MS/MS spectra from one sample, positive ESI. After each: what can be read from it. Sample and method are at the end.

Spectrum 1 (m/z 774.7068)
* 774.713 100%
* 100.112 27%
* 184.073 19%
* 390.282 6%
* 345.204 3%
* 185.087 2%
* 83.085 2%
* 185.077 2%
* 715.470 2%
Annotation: Low-mass fragments fit 100.112 C6H14N+, 83.085 C6H11+. It comes off at 10.8 min.

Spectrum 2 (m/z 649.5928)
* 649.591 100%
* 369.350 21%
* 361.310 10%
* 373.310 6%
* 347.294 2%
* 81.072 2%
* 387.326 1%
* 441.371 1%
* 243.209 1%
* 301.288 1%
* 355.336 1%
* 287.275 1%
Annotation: A weak lead: CE 18:2, C45H76O2, [M+H]+. It comes off at 10.6 min.
Peak formulas, by exact mass: 287.275: C21H35+; 301.288: C22H37+; 347.294: C23H39O2+; 355.336: C26H43+; 361.310: C24H41O2+; 369.350: C27H45+; 373.310: C25H41O2+; 387.326: C26H43O2+; 441.371: C30H49O2+; 649.591: precursor

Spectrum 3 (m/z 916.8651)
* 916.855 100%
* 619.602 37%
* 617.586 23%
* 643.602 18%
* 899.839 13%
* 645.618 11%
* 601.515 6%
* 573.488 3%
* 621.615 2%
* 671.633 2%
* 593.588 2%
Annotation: Tentative composition C59H114NO5+. It comes off at 11.2 min.
Peak formulas, by exact mass: 593.588: C39H77O3+; 617.586: C41H77O3+; 619.602: C41H79O3+; 643.602: C43H79O3+; 645.618: C43H81O3+; 671.633: C45H83O3+; 899.839: C59H111O5+ (loss of NH3)

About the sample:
Species: Homo sapiens
Study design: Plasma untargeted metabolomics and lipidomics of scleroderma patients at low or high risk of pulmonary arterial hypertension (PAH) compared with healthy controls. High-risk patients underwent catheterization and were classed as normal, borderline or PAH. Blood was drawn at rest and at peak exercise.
This injection: clinical group: scleroderma, low risk of PAH; treatment: peak exercise; method: reversed-phase LC-MS, positive mode, QTOF; material: plasma
Title: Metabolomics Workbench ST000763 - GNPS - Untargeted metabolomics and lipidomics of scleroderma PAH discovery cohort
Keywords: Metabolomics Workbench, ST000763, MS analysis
